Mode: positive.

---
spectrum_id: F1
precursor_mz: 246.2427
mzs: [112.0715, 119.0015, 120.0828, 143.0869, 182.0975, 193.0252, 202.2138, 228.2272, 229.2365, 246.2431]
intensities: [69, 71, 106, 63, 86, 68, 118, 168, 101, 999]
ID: Tentative composition C14H32NO2+. It comes off at 4.5 min.

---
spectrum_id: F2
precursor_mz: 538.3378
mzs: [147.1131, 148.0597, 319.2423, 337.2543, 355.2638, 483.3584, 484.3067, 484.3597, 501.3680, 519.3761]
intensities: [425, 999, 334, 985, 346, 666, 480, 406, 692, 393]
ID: Composition C29H48NO8+; not identified further. Some main peaks are unassigned, so the spectrum may be mixed. It comes off at 4.3 min.

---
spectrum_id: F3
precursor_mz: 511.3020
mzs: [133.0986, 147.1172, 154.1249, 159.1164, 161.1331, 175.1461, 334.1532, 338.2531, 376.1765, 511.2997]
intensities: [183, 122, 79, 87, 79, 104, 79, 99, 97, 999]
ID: Tentative composition C29H44NaO6+. A better scan would help confirm this. It comes off at 4.9 min.

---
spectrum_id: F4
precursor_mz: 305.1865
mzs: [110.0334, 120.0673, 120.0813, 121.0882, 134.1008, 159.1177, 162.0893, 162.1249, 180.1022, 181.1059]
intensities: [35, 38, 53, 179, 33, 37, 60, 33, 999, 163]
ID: Likely formula C17H24N2O3 ([M+H]+, ion C17H25N2O3+). A better scan would help confirm this. Estimated probability 0.73. It comes off at 4.2 min.
Peak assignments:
120.0813 = C8H10N+
121.0882 = C8H11N+•
180.1022 = C10H14NO2+

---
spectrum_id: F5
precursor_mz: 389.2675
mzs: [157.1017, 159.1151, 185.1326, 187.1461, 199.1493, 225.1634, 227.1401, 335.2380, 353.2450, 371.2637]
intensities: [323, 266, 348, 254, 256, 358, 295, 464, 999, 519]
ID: Tentative composition C24H37O4+. It comes off at 4.2 min.

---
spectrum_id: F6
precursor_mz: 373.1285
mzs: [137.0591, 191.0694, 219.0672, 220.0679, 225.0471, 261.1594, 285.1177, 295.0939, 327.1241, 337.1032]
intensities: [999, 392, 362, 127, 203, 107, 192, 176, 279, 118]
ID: Composition C20H21O7+; not identified further. A better scan would help confirm this. It comes off at 3.8 min.

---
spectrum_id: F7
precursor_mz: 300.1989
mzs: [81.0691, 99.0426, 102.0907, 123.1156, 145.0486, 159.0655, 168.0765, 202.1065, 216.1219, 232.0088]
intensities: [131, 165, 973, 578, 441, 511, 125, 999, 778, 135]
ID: Probably not a sample metabolite as such: magnesium adduct ion, MgC12H31NO4Na+. Estimated probability 0.56. It comes off at 3.0 min.

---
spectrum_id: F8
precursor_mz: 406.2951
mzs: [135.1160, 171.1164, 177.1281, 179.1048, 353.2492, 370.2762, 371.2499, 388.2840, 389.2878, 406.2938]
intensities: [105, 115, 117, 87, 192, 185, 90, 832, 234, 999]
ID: Composition C24H40NO4+; not identified further. A better scan would help confirm this. Estimated probability 0.92. It comes off at 4.2 min.
Candidates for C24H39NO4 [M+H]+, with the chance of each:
CC(CCC(=O)O)C1CCC2C3C(=NO)CC4CC(O)CCC4(C)C3CCC12C: 0.06
CC(CCC(=O)O)C1CCC2C3CCC4CC(O)CCC4(C)C3CC(=O)NC12C: 0.03
CC(CCC(=O)O)C1CCC2C3NC(=O)CC4CC(O)CCC4(C)C3CCC12C: 0.03
something else: 0.88
Peak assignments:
135.1160 = C10H15+
171.1164 = C13H15+
388.2840 = C24H38NO3+ (loss of H2O)
406.2938 = C24H40NO4+ (precursor)

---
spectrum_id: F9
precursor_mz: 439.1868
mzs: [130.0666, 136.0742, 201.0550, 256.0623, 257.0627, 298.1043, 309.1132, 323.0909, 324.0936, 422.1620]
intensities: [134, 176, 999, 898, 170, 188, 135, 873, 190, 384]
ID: Tentative composition C24H27N2O6+. A better scan would help confirm this. It comes off at 3.3 min.

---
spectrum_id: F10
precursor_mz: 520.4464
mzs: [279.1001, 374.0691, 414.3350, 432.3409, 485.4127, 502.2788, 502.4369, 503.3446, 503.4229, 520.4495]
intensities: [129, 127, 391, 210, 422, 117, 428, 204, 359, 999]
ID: Tentative composition C31H58N3O3+. It comes off at 4.1 min.

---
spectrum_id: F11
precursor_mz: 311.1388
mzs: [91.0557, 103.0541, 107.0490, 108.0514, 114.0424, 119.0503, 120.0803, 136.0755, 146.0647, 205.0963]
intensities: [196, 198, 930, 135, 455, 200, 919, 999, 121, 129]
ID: [M+H]+ of C18H18N2O3; probably cyclo(L-Tyr-Phe), O=C1NC(Cc2ccc(O)cc2)C(=O)NC1Cc1ccccc1 or a near isomer. Estimated probability 0.72. It comes off at 3.2 min.
Candidates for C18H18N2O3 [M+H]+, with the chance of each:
cyclo(L-Tyr-Phe), O=C1NC(Cc2ccc(O)cc2)C(=O)NC1Cc1ccccc1: 0.72
something else: 0.28
Peak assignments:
103.0541 = C8H7+
107.0490 = C7H7O+
120.0803 = C8H10N+
136.0755 = C8H10NO+
205.0963 = C11H13N2O2+

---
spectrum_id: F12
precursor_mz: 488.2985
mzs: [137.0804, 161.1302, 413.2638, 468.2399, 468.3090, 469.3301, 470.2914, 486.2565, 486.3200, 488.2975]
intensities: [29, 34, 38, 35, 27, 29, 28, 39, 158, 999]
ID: Tentative composition C26H43NNaO6+. A better scan would help confirm this. It comes off at 4.4 min.

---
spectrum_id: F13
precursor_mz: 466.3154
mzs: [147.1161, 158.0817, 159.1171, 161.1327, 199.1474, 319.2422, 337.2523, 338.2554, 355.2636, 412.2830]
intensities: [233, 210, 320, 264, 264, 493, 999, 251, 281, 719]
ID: Tentatively glycocholic acid, CC(CCC(=O)NCC(=O)O)C1CCC2C3C(O)CC4CC(O)CCC4(C)C3CC(O)C12C (C26H43NO6, [M+H]+). Estimated probability 0.66. It comes off at 4.3 min.
Candidates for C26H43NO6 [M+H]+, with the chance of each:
glycocholic acid, CC(CCC(=O)NCC(=O)O)C1CCC2C3C(O)CC4CC(O)CCC4(C)C3CC(O)C12C: 0.66
something else: 0.34
Peak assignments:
147.1161 = C11H15+
158.0817 = C7H12NO3+
159.1171 = C12H15+
161.1327 = C12H17+
199.1474 = C15H19+
319.2422 = C24H31+
337.2523 = C24H33O+
355.2636 = C24H35O2+
412.2830 = C26H38NO3+ (loss of 3 H2O)

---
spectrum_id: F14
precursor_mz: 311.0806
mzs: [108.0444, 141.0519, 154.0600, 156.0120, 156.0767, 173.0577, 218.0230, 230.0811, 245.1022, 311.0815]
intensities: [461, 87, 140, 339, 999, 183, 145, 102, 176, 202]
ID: Likely Sulfadimethoxine, COc1cc(NS(=O)(=O)c2ccc(N)cc2)nc(OC)n1 (C12H14N4O4S, [M+H]+). Estimated probability 0.78. It comes off at 3.8 min.
Candidates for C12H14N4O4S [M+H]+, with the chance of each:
Sulfadimethoxine, COc1cc(NS(=O)(=O)c2ccc(N)cc2)nc(OC)n1: 0.78
sulphamoprine, COc1cc(OC)nc(NS(=O)(=O)c2ccc(N)cc2)n1: 0.09
Sulfadoxine, COc1ncnc(NS(=O)(=O)c2ccc(N)cc2)c1OC: 0.05
something else: 0.08
Peak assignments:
108.0444 = C6H6NO+
154.0600 = C6H8N3O2+ (piece *Nc1cc(OC)nc(OC)n1)
156.0120 = C6H6NO2S+ (piece *S(=O)(=O)c1ccc(N)cc1)
156.0767 = C6H10N3O2+ (piece *Nc1cc(OC)nc(OC)n1)
173.0577 = C9H7N3O+•
218.0230 = C6H8N3O4S+ (piece *S(=O)(=O)Nc1cc(OC)nc(OC)n1)
245.1022 = C12H13N4O2+ (loss of H2O2S)
311.0815 = C12H15N4O4S+ (precursor)

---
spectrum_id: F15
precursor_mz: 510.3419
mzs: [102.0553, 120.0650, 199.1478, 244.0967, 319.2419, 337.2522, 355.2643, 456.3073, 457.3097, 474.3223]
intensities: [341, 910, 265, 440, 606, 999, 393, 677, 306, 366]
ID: Likely formula C28H47NO7 ([M+H]+, ion C28H48NO7+). It comes off at 4.3 min.

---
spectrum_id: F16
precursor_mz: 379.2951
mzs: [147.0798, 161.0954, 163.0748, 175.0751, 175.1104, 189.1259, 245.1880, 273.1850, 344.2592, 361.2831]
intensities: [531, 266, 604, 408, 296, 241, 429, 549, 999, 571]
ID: Tentative composition C22H39N2O3+. It comes off at 4.8 min.

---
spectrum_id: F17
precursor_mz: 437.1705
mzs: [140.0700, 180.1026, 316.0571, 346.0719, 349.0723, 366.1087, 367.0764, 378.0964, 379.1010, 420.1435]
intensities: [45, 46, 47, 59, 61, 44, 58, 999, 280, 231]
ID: Mass differences fit NH3 to 420.1435, C3H9N to 378.0964. Ranked ion formulas (unconfirmed): C16H29N4O8S+ (score 0.09, explains 60%). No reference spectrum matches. It comes off at 3.8 min.

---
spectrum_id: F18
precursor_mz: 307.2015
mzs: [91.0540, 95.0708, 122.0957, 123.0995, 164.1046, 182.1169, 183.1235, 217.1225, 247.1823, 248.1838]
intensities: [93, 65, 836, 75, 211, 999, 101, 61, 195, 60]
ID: Tentative composition C17H27N2O3+. A better scan would help confirm this. Estimated probability 0.78. It comes off at 4.4 min.
Peak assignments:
91.0540 = C7H7+
122.0957 = C8H12N+
182.1169 = C10H16NO2+
217.1225 = C14H17O2+ (loss of C3H10N2O)

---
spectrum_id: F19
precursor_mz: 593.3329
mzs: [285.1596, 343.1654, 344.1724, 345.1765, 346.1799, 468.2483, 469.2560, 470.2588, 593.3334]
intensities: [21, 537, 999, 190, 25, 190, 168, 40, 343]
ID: Likely formula C33H44N4O6 ([M+H]+, ion C33H45N4O6+). Estimated probability 0.74. It comes off at 4.1 min.
Candidates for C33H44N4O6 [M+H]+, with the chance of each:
CCC1=C(C)C(Cc2[nH]c(C=C3N=C(CC4NC(=O)C(C)C4CC)C(C)=C3CCC(=O)O)c(CCC(=O)O)c2C)NC1=O (in silico): 0.16
something else: 0.84
Peak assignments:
343.1654 = C19H23N2O4+
344.1724 = C19H24N2O4+•
468.2483 = C26H34N3O5+
593.3334 = C33H45N4O6+ (precursor)

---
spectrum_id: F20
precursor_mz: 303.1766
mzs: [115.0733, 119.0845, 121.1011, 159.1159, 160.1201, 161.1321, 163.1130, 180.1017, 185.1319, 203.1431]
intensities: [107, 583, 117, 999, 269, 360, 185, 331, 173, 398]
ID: Tentative composition C11H23N6O4+. This spectrum alone may not be enough to confirm it. Some main peaks are unassigned, so the spectrum may be mixed. It comes off at 3.2 min.

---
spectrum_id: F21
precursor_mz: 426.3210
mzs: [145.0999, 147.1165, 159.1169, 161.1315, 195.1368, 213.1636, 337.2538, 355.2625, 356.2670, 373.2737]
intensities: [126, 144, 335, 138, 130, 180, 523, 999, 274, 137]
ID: Likely Muricholic acid, CC(CCC(=O)O)C1CCC2C3C(O)C(O)C4CC(O)CCC4(C)C3CCC12C (C24H40O5, [M+NH4]+). Estimated probability 0.71. It comes off at 4.8 min.
Candidates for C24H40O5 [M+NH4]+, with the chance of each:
Muricholic acid, CC(CCC(=O)O)C1CCC2C3C(O)C(O)C4CC(O)CCC4(C)C3CCC12C: 0.71
CC(CCC(=O)O)C1CCC2C3C(O)CC4CC(O)CCC4(C)C3C(O)CC12C: 0.05
something else: 0.24
Peak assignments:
145.0999 = C11H13+
147.1165 = C11H15+
159.1169 = C12H15+
161.1315 = C12H17+
195.1368 = C12H19O2+
213.1636 = C16H21+
355.2625 = C24H35O2+ (loss of H9NO3)
373.2737 = C24H37O3+ (loss of 2 H2O + NH3)

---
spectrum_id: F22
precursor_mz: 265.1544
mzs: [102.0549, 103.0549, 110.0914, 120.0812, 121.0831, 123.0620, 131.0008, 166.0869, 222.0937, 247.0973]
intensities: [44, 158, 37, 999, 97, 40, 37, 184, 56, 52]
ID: Likely formula C14H20N2O3 ([M+H]+, ion C14H21N2O3+). A better scan would help confirm this. Estimated probability 0.80. It comes off at 3.0 min.
Peak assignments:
102.0549 = C4H8NO2+
103.0549 = C8H7+
120.0812 = C8H10N+
166.0869 = C9H12NO2+ (loss of C5H9NO)

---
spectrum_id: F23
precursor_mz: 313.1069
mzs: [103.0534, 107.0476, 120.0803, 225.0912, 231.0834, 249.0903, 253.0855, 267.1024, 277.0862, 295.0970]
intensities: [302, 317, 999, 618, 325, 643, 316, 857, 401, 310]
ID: Mass differences fit 2 H2O to 277.0862, CH2O2 to 267.1024, C2H4O2 to 253.0855, CH2O2 + H2O to 249.0903. Low-mass fragments fit 120.0803 C8H10N+, 103.0534 C8H7+. Possible markers: 120.0803 (phenylalanine immonium). Formula: undetermined. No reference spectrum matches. It comes off at 3.7 min.

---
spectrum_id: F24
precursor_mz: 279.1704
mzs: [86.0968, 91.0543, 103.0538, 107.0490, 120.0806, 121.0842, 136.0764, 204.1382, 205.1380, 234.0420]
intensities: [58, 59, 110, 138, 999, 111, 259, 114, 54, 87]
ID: [M+H]+ of C15H22N2O3; probably H-Ile-Phe, CCC(C)C(N)C(=O)NC(Cc1ccccc1)C(=O)O or a near isomer. Class: Carboxylic acids and derivatives. Estimated probability 0.79. It comes off at 2.9 min.
Candidates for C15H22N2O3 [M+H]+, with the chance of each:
H-Leu-Phe-OH, CC(C)CC(N)C(=O)NC(Cc1ccccc1)C(=O)O: 0.30
H-Ile-Phe, CCC(C)C(N)C(=O)NC(Cc1ccccc1)C(=O)O: 0.12
something else: 0.58
Peak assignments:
86.0968 = C5H12N+
91.0543 = C7H7+
103.0538 = C8H7+
107.0490 = C7H7O+
120.0806 = C8H10N+
136.0764 = C8H10NO+
204.1382 = C13H18NO+ (loss of C2H5NO2)

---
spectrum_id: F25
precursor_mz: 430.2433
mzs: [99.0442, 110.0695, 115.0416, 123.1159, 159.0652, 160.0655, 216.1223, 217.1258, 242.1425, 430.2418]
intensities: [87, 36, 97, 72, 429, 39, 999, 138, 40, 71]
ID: Likely COC(=O)CCC(=O)OCCN1C(C)(C)CC(OC(=O)CCC(=O)OC)CC1(C)C (C21H35NO8, [M+H]+). Estimated probability 0.76. It comes off at 3.4 min.
Candidates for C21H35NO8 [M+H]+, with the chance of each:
COC(=O)CCC(=O)OCCN1C(C)(C)CC(OC(=O)CCC(=O)OC)CC1(C)C: 0.76
something else: 0.24
Peak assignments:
99.0442 = C5H7O2+
123.1159 = C9H15+
159.0652 = C7H11O4+ (piece *CCOC(=O)CCC(=O)OC)
216.1223 = C10H18NO4+
430.2418 = C21H36NO8+ (precursor)

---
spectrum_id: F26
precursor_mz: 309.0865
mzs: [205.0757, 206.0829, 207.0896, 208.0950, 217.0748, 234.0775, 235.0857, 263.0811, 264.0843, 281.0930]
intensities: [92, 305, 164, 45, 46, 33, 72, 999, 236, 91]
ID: Likely Flazin, O=C(O)c1cc2c([nH]c3ccccc32)c(-c2ccc(CO)o2)n1 (C17H12N2O4, [M+H]+). Class: Harmala alkaloids. Estimated probability 0.80. It comes off at 4.1 min.
Candidates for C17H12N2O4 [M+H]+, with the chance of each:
Flazin, O=C(O)c1cc2c([nH]c3ccccc32)c(-c2ccc(CO)o2)n1: 0.80
something else: 0.20
Peak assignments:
205.0757 = C14H9N2+
206.0829 = C14H10N2+•
217.0748 = C15H9N2+ (loss of C2H4O4)
235.0857 = C15H11N2O+ (loss of C2H2O3)
263.0811 = C16H11N2O2+ (loss of CH2O2)

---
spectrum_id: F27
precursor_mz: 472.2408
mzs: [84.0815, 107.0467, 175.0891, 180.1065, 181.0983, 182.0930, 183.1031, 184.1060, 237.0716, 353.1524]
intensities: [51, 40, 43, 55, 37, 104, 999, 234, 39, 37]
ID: Tentative composition C29H34N3OS+. Estimated probability 0.54. It comes off at 4.1 min.
Peak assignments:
84.0815 = C5H10N+
175.0891 = C7H15N2OS+
183.1031 = C13H13N+•

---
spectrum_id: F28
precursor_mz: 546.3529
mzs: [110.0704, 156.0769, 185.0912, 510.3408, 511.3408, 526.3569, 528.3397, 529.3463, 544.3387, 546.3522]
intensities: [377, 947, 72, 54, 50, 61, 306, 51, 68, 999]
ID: Likely formula C30H47N3O6 ([M+H]+, ion C30H48N3O6+). Estimated probability 0.80. It comes off at 4.0 min.
Peak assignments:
110.0704 = C5H8N3+
156.0769 = C6H10N3O2+
185.0912 = C8H13N2O3+
546.3522 = C30H48N3O6+ (precursor)

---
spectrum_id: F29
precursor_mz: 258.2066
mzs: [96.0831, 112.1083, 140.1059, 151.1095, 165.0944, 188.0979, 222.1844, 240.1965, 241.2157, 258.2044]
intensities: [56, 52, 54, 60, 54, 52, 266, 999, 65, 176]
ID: Likely formula C14H27NO3 ([M+H]+, ion C14H28NO3+). It comes off at 2.9 min.

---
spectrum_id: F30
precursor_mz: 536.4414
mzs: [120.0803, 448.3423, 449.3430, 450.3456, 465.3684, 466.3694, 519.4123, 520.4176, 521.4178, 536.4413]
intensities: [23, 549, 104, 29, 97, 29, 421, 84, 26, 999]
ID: Likely formula C31H57N3O4 ([M+H]+, ion C31H58N3O4+). Class: Steroids and steroid derivatives. Estimated probability 0.85. It comes off at 3.7 min.
Candidates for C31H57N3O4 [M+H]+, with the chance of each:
CC(CCC(=O)NCCCNCCCCN)C1CCC2C3C(O)C(O)C4CC(O)CCC4(C)C3CCC12C (in silico): 0.13
Spermidine-CA, CC(CCC(=O)NCCCNCCCCN)C1CCC2C3C(O)CC4CC(O)CCC4(C)C3CC(O)C12C (in silico): 0.03
something else: 0.84
Peak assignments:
120.0803 = C8H10N+
448.3423 = C27H46NO4+ (loss of C4H12N2)
465.3684 = C27H49N2O4+ (loss of C4H9N)
536.4413 = C31H58N3O4+ (precursor)

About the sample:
Organism or sample type: Mus musculus
Instrument: impact
Material: caecum tissue
Health: healthy
Extract: methanol-water (1:1)
Method: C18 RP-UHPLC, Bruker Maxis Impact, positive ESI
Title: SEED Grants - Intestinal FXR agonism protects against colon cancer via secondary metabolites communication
